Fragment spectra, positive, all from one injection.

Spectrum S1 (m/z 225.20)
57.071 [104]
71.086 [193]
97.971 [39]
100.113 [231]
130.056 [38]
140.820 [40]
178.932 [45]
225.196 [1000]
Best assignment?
No annotation. Retention time: 30.1 min.

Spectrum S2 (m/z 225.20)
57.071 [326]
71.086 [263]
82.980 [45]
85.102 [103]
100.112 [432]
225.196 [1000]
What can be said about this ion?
No confident match or formula. Retention time: 30.1 min.

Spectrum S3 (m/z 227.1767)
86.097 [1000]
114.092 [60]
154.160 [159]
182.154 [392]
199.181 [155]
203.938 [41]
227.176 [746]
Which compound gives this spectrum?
Low-mass fragments fit 154.160 C10H20N+, 86.097 C5H12N+. Retention time: 30.2 min.

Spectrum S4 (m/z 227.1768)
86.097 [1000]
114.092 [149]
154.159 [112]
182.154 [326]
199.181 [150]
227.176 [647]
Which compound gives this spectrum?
Low-mass fragments fit 154.159 C10H20N+, 86.097 C5H12N+. Retention time: 30.2 min.

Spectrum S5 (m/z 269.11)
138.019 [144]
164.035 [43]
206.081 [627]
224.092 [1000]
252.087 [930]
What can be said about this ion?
No annotation. Retention time: 30.3 min.

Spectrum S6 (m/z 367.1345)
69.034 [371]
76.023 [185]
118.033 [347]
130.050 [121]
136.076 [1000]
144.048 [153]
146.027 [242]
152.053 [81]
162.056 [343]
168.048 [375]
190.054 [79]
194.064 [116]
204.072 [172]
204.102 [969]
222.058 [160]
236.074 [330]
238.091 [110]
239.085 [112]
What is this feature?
Low-mass fragments fit 130.050 C5H8NO3+. Retention time: 30.2 min.

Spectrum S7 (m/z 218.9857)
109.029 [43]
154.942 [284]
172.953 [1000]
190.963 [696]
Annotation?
Reads as inorganic or metal-containing ion. Retention time: 30.0 min.

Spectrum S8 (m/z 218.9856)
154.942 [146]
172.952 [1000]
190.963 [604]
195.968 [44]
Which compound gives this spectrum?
Reads as inorganic or metal-containing ion. Retention time: 30.3 min.

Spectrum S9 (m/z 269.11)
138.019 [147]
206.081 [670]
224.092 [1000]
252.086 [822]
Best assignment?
No annotation. Retention time: 30.2 min.

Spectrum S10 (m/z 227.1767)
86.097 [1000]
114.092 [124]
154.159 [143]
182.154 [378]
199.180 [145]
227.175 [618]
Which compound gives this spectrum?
Low-mass fragments fit 154.159 C10H20N+, 86.097 C5H12N+. Retention time: 30.1 min.

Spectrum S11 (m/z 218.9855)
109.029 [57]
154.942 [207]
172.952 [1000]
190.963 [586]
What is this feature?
Reads as inorganic or metal-containing ion. Retention time: 30.3 min.

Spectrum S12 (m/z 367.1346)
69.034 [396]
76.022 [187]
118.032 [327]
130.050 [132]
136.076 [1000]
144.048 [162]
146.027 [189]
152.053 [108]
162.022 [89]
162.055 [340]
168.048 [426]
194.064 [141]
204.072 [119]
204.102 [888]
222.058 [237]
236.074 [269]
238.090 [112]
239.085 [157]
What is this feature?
No annotation. Retention time: 30.3 min.

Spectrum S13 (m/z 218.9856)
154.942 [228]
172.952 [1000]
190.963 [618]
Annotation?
Reads as inorganic or metal-containing ion. Retention time: 30.1 min.

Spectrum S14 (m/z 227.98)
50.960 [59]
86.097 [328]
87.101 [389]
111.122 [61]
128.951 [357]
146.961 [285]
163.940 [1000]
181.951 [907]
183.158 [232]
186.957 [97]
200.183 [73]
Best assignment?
Reads as inorganic or metal-containing ion. Retention time: 30.1 min.

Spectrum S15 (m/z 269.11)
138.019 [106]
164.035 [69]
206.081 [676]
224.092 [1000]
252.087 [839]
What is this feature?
No confident match or formula. Retention time: 30.3 min.

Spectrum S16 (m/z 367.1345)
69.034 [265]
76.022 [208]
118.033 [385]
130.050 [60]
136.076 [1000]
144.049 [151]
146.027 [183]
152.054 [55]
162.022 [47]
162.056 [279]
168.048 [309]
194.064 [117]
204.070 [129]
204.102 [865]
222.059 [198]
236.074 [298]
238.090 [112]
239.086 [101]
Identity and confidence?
Low-mass fragments fit 130.050 C5H8NO3+. Retention time: 30.2 min.

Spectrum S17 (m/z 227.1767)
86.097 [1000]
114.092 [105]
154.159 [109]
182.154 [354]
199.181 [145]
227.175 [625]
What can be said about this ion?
Low-mass fragments fit 154.159 C10H20N+, 86.097 C5H12N+. Retention time: 30.1 min.

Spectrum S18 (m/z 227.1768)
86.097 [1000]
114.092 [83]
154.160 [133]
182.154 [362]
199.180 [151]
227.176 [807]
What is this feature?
Low-mass fragments fit 154.160 C10H20N+, 86.097 C5H12N+. Retention time: 30.2 min.

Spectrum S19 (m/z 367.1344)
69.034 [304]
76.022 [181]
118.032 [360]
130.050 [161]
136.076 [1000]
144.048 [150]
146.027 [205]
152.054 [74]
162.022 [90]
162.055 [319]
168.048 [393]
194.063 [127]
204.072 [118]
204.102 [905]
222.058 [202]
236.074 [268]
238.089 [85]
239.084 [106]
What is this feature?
Unknown. Retention time: 30.2 min.

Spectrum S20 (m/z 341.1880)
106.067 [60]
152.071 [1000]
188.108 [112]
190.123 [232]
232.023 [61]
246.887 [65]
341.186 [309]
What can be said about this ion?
Unassigned. Retention time: 30.2 min.

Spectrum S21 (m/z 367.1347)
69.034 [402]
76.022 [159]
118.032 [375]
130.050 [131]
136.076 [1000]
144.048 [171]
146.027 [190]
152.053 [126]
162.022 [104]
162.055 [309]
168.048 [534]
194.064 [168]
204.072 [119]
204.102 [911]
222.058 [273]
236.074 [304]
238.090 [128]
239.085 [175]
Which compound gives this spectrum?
No annotation. Retention time: 30.3 min.

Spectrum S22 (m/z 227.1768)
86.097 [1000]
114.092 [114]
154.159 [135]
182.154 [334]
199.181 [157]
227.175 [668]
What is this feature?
Low-mass fragments fit 154.159 C10H20N+, 86.097 C5H12N+. Retention time: 30.1 min.

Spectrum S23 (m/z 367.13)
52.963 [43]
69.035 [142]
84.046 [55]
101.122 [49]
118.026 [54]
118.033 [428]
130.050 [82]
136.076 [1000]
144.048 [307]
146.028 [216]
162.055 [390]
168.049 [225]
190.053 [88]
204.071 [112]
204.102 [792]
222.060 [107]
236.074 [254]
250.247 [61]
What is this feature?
Low-mass fragments fit 130.050 C5H8NO3+, 84.046 C4H6NO+. Retention time: 30.1 min.

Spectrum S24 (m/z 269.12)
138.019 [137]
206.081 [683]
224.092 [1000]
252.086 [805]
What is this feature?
Reads as metal adduct ion. Retention time: 30.2 min.

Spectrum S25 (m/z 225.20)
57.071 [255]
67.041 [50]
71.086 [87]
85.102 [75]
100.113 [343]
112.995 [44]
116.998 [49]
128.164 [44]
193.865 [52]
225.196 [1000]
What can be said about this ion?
No annotation. Retention time: 30.1 min.

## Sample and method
Species: Streptomyces coelicolor
MS platform: Diones UltiMate 3000
Preparation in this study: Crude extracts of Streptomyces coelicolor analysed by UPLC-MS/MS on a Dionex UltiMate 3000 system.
Data set: Streptomyces data August 2019
